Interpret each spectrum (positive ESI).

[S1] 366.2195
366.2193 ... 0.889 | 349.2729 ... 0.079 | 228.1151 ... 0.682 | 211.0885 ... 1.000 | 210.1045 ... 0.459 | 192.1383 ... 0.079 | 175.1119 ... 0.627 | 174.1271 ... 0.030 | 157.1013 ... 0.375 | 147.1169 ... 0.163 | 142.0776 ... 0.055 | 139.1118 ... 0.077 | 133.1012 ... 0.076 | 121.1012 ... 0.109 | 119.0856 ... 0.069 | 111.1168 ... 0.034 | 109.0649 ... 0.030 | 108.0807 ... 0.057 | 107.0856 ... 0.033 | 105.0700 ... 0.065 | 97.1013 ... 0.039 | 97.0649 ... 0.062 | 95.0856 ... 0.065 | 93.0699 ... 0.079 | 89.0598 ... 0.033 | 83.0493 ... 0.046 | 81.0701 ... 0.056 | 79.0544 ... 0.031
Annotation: Low-mass fragments fit 157.1013 C12H13+, 147.1169 C11H15+, 139.1118 C9H15O+, 133.1012 C10H13+, 121.1012 C9H13+, 119.0856 C9H11+, 108.0807 C7H10N+, 105.0700 C8H9+, 97.0649 C6H9O+, 95.0856 C7H11+, 93.0699 C7H9+, 81.0701 C6H9+. Tentative formulas, best first: C21H33ClNO2+ (score 0.25, explains 96%). RT 635 s.

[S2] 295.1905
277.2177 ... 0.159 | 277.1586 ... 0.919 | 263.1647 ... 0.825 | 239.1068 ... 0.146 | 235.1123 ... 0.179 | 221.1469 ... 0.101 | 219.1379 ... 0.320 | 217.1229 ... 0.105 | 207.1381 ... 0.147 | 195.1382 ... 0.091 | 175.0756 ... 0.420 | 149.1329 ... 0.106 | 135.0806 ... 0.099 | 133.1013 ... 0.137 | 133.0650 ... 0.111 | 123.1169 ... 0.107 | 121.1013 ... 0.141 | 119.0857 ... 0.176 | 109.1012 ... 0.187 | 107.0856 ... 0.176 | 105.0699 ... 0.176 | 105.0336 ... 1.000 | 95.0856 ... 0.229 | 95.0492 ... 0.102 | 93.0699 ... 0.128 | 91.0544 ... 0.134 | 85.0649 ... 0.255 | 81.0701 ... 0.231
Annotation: Likely formula C17H26O4 ([M+H]+, ion C17H27O4+). RT 636 s.
Annotated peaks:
  263.1647: C16H23O3+ (loss of CH4O)
  219.1379: C14H19O2+ (loss of C3H8O2)
  217.1229: C14H17O2+ (loss of C3H10O2)
  207.1381: C13H19O2+ (loss of C4H8O2)
  195.1382: C12H19O2+
  149.1329: C11H17+
  135.0806: C9H11O+
  133.1013: C10H13+
  133.0650: C9H9O+
  123.1169: C9H15+
  121.1013: C9H13+
  119.0857: C9H11+
  109.1012: C8H13+
  107.0856: C8H11+
  105.0699: C8H9+
  105.0336: C7H5O+
  95.0856: C7H11+
  95.0492: C6H7O+
  93.0699: C7H9+
  91.0544: C7H7+
  85.0649: C5H9O+
  81.0701: C6H9+

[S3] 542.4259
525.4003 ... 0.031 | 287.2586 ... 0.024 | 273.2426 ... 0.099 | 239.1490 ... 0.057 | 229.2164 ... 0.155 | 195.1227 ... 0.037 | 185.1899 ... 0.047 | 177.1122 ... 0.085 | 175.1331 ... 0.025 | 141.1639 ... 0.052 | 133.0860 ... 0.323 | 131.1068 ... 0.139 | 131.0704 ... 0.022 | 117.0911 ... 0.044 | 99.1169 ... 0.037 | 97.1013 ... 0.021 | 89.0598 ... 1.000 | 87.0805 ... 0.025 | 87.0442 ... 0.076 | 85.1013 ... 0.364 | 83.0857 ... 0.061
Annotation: [M+NH4]+ of C27H56O9; a weak lead is CCCCCCCCCCCOCCOCCOCCOCCOCCOCCOCCOCCO or something close to it. Likely class: Organooxygen compounds. RT 636 s.
Annotated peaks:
  273.2426: C16H33O3+
  239.1490: C10H23O6+
  229.2164: C14H29O2+
  185.1899: C12H25O+
  177.1122: C8H17O4+
  141.1639: C10H21+
  133.0860: C6H13O3+
  131.1068: C7H15O2+
  117.0911: C6H13O2+
  89.0598: C4H9O2+
  87.0442: C4H7O2+
  85.1013: C6H13+
  83.0857: C6H11+

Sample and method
Source given for the study: environmental samples
Instrument: Q Exactive
Study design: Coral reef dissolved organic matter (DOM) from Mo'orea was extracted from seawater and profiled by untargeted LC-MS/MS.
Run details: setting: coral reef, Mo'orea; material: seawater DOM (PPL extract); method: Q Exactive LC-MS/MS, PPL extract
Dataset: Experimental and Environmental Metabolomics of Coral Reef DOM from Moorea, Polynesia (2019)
